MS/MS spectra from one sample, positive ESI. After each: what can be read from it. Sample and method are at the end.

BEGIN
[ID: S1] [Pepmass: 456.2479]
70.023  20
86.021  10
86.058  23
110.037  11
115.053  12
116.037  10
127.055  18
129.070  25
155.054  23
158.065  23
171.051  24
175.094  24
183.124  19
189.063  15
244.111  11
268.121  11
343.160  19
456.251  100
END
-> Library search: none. No confident formula. Fragments with one fitting formula: 127.055 C10H7+. RT 56 s.

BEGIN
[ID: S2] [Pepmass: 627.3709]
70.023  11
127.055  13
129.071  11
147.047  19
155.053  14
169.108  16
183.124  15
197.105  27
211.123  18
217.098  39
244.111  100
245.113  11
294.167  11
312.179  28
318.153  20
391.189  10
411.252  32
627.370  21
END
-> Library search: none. No confident formula. Fragments with one fitting formula: 169.108 C7H13N4O+, 127.055 C10H7+. RT 149 s.

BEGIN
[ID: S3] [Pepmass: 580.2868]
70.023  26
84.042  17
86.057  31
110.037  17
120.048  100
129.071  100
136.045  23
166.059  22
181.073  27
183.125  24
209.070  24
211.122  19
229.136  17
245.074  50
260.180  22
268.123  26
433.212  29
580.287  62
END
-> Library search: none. No confident formula. RT 183 s.

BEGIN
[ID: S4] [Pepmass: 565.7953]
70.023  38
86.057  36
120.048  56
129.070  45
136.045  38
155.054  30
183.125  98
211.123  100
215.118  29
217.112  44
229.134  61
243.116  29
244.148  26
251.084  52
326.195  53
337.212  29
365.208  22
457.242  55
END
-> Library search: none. No confident formula. RT 185 s.

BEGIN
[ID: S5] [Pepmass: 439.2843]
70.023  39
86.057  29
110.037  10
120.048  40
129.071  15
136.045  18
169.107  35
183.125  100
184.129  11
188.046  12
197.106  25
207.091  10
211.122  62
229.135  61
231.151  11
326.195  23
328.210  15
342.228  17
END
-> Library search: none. No confident formula. RT 181 s.

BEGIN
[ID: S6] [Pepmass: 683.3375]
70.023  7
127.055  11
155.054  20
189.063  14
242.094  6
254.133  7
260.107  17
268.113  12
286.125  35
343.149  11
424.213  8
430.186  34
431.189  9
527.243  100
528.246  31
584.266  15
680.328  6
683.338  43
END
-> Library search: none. No confident formula. Fragments with one fitting formula: 127.055 C10H7+. RT 56 s.

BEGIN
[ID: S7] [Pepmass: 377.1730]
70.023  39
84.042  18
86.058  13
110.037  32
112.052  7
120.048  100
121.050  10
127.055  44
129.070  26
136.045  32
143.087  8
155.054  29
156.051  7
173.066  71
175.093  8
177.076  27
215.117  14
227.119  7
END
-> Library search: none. No confident formula. Fragments with one fitting formula: 127.055 C10H7+. RT 128 s.

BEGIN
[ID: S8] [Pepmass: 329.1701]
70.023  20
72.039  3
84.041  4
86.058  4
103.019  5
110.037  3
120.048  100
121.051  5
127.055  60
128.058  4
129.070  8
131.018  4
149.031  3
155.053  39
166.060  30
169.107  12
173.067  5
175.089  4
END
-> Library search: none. No confident formula. Fragments with one fitting formula: 127.055 C10H7+. RT 28 s.

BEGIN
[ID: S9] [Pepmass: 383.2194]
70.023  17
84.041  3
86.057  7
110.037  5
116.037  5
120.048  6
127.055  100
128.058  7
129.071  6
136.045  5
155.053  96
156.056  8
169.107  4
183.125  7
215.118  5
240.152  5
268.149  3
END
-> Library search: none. No confident formula. Fragments with one fitting formula: 127.055 C10H7+. RT 147 s.

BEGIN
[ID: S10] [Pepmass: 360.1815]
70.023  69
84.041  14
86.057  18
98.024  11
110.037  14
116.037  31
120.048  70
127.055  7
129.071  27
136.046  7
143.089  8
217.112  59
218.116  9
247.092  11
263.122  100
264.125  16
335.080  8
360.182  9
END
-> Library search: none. No confident formula. Fragments with one fitting formula: 98.024 C4H4NO2+. RT 147 s.

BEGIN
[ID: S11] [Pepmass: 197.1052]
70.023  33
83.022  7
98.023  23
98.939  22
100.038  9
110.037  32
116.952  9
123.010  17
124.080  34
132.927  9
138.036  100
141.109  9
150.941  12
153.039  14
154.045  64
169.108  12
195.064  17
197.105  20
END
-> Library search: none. No confident formula. RT 102 s.

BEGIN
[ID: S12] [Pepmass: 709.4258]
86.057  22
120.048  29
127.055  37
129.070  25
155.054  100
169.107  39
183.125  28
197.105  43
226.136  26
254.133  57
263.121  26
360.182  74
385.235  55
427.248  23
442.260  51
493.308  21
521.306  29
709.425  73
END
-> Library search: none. No confident formula. Fragments with one fitting formula: 127.055 C10H7+. RT 186 s.

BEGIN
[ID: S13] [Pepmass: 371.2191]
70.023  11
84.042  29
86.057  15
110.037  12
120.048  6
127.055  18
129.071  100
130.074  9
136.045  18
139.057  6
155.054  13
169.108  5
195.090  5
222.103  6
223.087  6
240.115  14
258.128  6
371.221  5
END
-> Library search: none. Tentative formulas, best first: C18H31N2O6+, score 0.44. Fragments with one fitting formula: 127.055 C10H7+. RT 73 s.

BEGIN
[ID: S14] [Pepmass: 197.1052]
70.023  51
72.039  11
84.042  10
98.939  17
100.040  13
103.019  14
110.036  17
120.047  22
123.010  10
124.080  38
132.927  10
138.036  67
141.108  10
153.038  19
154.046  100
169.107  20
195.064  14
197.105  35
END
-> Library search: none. No confident formula. Fragments with one fitting formula: 100.040 C4H6NO2+. RT 72 s.

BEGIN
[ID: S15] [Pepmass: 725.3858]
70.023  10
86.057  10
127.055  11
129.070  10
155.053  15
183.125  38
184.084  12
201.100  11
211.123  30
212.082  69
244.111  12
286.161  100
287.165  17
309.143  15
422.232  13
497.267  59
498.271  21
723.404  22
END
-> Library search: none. No confident formula. Fragments with one fitting formula: 127.055 C10H7+. RT 172 s.

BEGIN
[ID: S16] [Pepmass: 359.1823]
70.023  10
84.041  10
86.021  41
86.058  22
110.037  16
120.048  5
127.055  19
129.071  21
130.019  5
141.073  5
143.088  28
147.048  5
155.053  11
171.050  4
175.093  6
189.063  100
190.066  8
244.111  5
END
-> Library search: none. No confident formula. Fragments with one fitting formula: 127.055 C10H7+. RT 31 s.

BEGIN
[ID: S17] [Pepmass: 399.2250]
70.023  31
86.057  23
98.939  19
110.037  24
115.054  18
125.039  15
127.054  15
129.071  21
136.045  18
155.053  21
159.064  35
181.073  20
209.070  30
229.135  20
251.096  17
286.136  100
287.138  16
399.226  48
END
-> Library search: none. No confident formula. Fragments with one fitting formula: 127.054 C10H7+, 115.054 C9H7+. RT 92 s.

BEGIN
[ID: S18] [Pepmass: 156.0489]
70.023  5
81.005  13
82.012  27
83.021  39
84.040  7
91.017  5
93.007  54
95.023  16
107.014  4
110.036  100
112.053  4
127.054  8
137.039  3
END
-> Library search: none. No confident formula. RT 15 s.

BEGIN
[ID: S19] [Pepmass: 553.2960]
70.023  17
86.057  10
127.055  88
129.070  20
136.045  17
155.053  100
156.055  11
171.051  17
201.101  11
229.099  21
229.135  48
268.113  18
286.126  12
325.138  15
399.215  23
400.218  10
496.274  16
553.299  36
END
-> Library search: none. No confident formula. Fragments with one fitting formula: 127.055 C10H7+. RT 133 s.

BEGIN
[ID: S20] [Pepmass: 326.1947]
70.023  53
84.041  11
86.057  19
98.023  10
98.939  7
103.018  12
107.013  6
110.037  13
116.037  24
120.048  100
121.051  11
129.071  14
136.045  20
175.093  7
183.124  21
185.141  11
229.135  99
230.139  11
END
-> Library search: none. No confident formula. Fragments with one fitting formula: 98.023 C4H4NO2+. RT 89 s.

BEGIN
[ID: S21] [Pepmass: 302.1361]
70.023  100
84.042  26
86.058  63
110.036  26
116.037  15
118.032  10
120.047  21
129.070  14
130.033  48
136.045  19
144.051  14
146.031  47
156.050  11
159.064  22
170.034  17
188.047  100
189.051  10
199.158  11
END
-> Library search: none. No confident formula. RT 84 s.

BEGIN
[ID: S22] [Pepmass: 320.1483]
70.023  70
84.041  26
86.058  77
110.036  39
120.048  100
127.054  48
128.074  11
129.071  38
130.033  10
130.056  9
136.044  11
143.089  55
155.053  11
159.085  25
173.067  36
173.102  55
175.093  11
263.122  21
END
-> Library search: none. No confident formula. Fragments with one fitting formula: 173.102 C6H13N4O2+, 127.054 C10H7+. RT 123 s.

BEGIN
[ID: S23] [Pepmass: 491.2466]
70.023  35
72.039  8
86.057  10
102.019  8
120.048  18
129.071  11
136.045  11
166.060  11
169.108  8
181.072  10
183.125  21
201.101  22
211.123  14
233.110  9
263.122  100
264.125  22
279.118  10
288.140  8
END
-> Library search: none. No confident formula. Fragments with one fitting formula: 169.108 C7H13N4O+, 102.019 C3H4NO3+. RT 162 s.

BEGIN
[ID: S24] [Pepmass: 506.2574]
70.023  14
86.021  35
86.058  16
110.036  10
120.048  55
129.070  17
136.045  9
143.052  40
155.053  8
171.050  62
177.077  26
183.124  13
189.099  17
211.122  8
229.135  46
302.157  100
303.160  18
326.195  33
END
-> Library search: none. No confident formula. Losses from the precursor: C6H12O6 to 326.195. RT 175 s.

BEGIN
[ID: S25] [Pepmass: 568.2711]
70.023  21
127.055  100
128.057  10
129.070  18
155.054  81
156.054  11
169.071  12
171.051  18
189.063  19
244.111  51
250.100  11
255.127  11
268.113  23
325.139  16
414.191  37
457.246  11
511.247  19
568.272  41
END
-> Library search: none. No confident formula. Fragments with one fitting formula: 127.055 C10H7+. RT 28 s.

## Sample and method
Species: Paenibacillus
Instrument: impact HD
Study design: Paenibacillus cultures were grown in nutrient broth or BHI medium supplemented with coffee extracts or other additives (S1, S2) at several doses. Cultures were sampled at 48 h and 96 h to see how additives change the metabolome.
Medium: Nutrient Broth
Material: bacterial culture extract
Time: 96 h
Title: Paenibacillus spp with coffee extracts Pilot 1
Tags: Paenibacillus, Coffee
